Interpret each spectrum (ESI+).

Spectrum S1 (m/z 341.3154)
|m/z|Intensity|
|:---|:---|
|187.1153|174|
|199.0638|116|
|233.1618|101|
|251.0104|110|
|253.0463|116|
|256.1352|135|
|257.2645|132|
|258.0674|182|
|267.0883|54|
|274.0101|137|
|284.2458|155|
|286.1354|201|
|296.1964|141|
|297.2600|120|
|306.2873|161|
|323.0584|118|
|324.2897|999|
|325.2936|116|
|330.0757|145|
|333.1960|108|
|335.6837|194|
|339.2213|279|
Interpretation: Ion formula probably C20H41N2O2+. Much of the strong signal is not assigned to this ion. RT 5.7 min.

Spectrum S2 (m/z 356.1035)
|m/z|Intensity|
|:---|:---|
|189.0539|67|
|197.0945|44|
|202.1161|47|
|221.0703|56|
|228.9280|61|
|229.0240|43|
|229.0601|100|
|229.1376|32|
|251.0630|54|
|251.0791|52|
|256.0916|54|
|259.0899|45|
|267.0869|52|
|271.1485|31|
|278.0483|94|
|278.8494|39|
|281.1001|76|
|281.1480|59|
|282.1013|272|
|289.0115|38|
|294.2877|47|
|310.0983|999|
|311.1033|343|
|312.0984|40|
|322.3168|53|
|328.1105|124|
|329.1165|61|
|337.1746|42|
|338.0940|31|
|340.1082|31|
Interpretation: Tentatively Pityriacitrin B, O=C(O)c1cc2c([nH]c3ccccc32)c(C(=O)c2c[nH]c3ccccc23)n1 (C21H13N3O3, [M+H]+). A better scan would help confirm this. RT 5.8 min.
Peak assignments: 189.0539 = C11H9O3+; 221.0703 = C14H9N2O+; 229.0601 = C12H9N2O3+; 282.1013 = C19H12N3+ (C2H2O3 lost); 310.0983 = C20H12N3O+ (CH2O2 lost)
Structure candidates for C21H13N3O3 [M+H]+, most likely first: Pityriacitrin B, O=C(O)c1cc2c([nH]c3ccccc32)c(C(=O)c2c[nH]c3ccccc23)n1, p=0.63; none of these, p=0.37

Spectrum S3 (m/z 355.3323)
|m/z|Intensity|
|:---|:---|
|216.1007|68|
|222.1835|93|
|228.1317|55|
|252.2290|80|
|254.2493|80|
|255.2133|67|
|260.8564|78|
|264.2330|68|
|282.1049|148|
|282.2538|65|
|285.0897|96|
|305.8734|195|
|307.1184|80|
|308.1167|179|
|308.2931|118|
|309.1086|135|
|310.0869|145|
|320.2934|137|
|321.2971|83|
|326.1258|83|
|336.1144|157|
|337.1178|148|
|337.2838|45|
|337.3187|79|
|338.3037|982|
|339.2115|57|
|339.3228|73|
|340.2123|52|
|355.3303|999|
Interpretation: Ion formula probably C21H43N2O2+. RT 5.9 min.
Peak assignments: 308.2931 = C20H38NO+ (CH5NO lost); 320.2934 = C21H38NO+ (H2O + NH3 lost); 338.3037 = C21H40NO2+ (NH3 lost); 355.3303 = C21H43N2O2+ precursor

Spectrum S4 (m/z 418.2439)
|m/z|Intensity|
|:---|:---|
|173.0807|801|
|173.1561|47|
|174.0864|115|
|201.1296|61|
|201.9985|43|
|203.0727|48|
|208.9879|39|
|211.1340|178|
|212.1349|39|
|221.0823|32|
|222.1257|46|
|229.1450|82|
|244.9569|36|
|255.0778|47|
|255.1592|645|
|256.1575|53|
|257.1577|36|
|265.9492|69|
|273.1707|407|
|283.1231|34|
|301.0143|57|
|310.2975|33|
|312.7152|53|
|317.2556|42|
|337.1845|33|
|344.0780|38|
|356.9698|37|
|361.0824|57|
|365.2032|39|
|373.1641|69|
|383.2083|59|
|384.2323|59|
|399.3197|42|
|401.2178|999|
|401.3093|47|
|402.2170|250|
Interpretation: Ion formula probably C20H36NO8+. A better scan would help confirm this. RT 5.9 min.
Peak assignments: 173.0807 = C8H13O4+; 201.9985 = C6H4NO7+; 255.1592 = C14H23O4+; 273.1707 = C14H25O5+; 401.2178 = C20H33O8+ (NH3 lost)

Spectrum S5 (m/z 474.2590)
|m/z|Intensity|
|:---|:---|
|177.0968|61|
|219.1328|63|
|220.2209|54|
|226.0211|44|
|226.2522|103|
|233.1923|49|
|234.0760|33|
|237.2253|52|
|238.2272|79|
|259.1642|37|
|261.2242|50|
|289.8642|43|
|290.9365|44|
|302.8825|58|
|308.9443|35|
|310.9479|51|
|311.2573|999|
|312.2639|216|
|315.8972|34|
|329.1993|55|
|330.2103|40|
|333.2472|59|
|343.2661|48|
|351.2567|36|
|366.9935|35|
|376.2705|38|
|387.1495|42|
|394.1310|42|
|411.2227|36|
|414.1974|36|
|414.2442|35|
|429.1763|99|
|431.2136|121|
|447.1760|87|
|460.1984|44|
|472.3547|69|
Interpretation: Tentatively the lipid LPE 16:1 (C21H42NO7P, [M+Na]+). RT 6.0 min.
Peak assignments: 226.2522 = C15H32N+; 311.2573 = C19H35O3+

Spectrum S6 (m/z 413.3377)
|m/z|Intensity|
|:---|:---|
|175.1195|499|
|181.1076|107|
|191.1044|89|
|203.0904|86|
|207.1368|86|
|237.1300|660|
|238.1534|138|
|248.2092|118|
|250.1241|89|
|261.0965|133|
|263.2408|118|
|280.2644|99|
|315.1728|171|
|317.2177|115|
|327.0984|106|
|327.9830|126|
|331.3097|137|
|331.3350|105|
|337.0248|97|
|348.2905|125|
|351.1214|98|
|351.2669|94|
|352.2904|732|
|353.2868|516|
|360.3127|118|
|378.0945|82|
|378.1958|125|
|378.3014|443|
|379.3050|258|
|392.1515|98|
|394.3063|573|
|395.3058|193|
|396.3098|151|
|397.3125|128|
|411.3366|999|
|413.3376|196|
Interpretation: Composition C23H45N2O4+; not identified further. A better scan would help confirm this. Much of the strong signal is not assigned to this ion. RT 6.0 min.

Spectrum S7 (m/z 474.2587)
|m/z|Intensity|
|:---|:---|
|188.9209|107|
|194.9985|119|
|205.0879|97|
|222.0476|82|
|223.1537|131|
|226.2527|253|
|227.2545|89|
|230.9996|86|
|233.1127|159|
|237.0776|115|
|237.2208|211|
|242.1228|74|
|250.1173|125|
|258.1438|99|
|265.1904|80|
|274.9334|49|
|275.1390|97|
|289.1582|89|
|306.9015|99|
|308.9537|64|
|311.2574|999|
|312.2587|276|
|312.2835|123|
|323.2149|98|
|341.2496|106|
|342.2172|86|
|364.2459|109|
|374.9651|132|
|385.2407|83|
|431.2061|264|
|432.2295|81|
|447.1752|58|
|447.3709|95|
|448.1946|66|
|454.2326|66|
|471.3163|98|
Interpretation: Probably LPE 16:1, C21H42NO7P, as [M+Na]+. A better scan would help confirm this. RT 6.0 min.
Peak assignments: 226.2527 = C15H32N+; 237.2208 = C16H29O+; 250.1173 = C8H22NNaO4P+; 275.1390 = C11H25NaO4P+; 311.2574 = C19H35O3+; 342.2172 = C16H34NNaO3P+; 364.2459 = C19H35NNaO4+

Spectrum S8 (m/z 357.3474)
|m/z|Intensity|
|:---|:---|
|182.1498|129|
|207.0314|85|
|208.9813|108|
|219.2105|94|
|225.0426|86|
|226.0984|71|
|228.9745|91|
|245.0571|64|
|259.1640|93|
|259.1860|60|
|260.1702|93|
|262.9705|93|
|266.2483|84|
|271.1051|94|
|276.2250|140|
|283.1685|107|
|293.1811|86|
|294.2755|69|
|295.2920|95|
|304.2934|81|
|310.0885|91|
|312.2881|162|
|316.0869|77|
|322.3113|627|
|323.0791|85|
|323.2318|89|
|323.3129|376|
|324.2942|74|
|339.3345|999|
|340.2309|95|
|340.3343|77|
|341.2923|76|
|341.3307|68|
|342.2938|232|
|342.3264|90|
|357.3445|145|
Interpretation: Ion formula probably C21H45N2O2+. A better scan would help confirm this. RT 6.0 min.

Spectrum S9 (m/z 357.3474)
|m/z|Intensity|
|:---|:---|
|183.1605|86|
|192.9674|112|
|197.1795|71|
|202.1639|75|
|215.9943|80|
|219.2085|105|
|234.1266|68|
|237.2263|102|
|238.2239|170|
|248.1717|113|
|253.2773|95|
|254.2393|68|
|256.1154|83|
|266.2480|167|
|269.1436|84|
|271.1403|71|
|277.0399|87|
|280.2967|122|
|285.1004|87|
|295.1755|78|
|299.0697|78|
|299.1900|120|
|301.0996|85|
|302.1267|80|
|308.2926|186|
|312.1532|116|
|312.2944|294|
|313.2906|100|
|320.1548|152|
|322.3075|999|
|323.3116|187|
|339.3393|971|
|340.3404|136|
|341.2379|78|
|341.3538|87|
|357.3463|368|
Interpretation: Ion formula probably C21H45N2O2+. A better scan would help confirm this. RT 6.0 min.

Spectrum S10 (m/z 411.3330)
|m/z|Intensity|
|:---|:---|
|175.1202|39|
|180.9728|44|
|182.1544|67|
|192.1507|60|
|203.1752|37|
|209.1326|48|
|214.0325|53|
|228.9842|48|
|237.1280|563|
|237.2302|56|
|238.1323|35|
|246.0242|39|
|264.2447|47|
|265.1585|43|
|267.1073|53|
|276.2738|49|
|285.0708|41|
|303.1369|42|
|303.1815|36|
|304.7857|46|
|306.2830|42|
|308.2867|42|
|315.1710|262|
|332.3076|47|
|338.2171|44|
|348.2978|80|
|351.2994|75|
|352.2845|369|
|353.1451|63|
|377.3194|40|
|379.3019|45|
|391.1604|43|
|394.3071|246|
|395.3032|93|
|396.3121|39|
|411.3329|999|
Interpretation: Ion formula probably C22H43N4O3+. A better scan would help confirm this. RT 6.0 min.

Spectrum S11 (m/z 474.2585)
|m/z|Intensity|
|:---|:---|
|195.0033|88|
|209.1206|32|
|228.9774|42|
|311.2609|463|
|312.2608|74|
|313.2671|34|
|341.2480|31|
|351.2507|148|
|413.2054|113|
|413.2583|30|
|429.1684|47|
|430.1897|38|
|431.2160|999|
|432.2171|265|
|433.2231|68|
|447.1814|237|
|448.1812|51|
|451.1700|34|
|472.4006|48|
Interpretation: Tentatively the lipid LPE 16:1 (C21H42NO7P, [M+Na]+). RT 6.1 min.
Peak assignments: 195.0033 = C3H9NaO6P+; 351.2507 = C19H36NaO4+; 413.2054 = C19H35NaO6P+ (C2H7NO lost); 431.2160 = C19H37NaO7P+ (C2H5N lost)

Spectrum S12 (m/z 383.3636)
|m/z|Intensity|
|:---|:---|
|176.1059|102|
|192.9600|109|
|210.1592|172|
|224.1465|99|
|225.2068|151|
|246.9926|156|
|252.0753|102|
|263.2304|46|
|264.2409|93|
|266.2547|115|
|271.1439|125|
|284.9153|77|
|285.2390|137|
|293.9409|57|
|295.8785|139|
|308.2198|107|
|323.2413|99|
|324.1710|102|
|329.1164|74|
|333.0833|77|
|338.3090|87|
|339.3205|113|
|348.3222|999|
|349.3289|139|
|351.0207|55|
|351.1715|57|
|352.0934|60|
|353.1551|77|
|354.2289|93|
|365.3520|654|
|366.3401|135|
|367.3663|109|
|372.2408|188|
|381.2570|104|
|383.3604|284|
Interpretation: Ion formula probably C23H47N2O2+. A better scan would help confirm this. RT 6.2 min.

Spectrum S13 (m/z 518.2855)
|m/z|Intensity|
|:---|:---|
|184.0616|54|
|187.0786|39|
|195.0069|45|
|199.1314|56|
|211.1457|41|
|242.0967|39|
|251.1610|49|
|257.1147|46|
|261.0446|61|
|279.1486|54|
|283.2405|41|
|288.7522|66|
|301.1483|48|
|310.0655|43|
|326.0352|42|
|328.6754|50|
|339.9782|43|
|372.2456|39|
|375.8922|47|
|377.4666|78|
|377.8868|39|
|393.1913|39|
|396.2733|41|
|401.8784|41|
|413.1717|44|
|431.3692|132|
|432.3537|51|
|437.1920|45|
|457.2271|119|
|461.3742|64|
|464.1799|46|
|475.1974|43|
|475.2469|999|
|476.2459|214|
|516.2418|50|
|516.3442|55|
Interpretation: Ion formula probably C23H46NNaO8P+. RT 6.2 min.

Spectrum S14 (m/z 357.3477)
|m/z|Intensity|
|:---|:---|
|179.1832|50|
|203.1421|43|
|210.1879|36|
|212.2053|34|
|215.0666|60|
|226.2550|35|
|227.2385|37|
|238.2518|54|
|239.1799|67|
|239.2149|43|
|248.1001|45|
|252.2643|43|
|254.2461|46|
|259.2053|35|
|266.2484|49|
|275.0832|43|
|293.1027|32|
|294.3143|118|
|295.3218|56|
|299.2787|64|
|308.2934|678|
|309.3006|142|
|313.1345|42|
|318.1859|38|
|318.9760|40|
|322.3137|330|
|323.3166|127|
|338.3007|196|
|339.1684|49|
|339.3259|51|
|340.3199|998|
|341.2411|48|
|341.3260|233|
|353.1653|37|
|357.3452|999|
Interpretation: Ion formula probably C21H45N2O2+. RT 6.2 min.
Peak assignments: 238.2518 = C16H32N+; 294.3143 = C20H40N+ (CH5NO2 lost); 308.2934 = C20H38NO+ (CH7NO lost); 340.3199 = C21H42NO2+ (NH3 lost); 357.3452 = C21H45N2O2+ precursor

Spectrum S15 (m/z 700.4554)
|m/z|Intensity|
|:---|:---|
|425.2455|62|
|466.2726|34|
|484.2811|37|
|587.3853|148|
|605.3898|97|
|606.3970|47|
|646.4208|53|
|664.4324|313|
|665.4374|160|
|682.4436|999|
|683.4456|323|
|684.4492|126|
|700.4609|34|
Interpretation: Ion formula probably C37H67NO9P+. Another ion of the same compound would help confirm this. RT 6.3 min.
Peak assignments: 425.2455 = C23H38O5P+; 587.3853 = C35H56O5P+; 646.4208 = C37H61NO6P+ (3 H2O lost); 664.4324 = C37H63NO7P+ (2 H2O lost); 682.4436 = C37H65NO8P+ (H2O lost); 700.4609 = C37H67NO9P+ precursor

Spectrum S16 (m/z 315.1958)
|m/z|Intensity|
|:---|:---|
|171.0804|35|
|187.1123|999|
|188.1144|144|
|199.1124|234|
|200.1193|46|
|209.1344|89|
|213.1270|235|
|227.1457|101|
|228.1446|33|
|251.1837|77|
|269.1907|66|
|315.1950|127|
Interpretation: Tentatively CC(C)c1ccc2c(c1)C(=O)CC1C(C)(C(=O)O)CCCC21C (C20H26O3, [M+H]+). RT 6.3 min.
Peak assignments: 187.1123 = C13H15O+; 199.1124 = C14H15O+; 213.1270 = C15H17O+; 269.1907 = C19H25O+ (CH2O2 lost); 315.1950 = C20H27O3+ precursor
Structure candidates for C20H26O3 [M+H]+, most likely first: CC(C)c1ccc2c(c1)C(=O)CC1C(C)(C(=O)O)CCCC21C, p=0.66; CC(C)c1ccc2c(c1)C(=O)CC1C(C)(C)CCCC21C(=O)O, p=0.06; CC(C)c1ccc2c(c1)C(=O)CC1C(C)(OC=O)CCCC21C, p=0.05; CC(C)c1ccc2c(c1)CC(=O)C1C(C)(C(=O)O)CCCC21C, p=0.04; CC(C)c1ccc2c(c1)C(=O)CC1(C)C(C(=O)O)CCCC21C, p=0.04; none of these, p=0.15

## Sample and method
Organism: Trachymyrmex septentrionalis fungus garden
MS platform: maXis
Study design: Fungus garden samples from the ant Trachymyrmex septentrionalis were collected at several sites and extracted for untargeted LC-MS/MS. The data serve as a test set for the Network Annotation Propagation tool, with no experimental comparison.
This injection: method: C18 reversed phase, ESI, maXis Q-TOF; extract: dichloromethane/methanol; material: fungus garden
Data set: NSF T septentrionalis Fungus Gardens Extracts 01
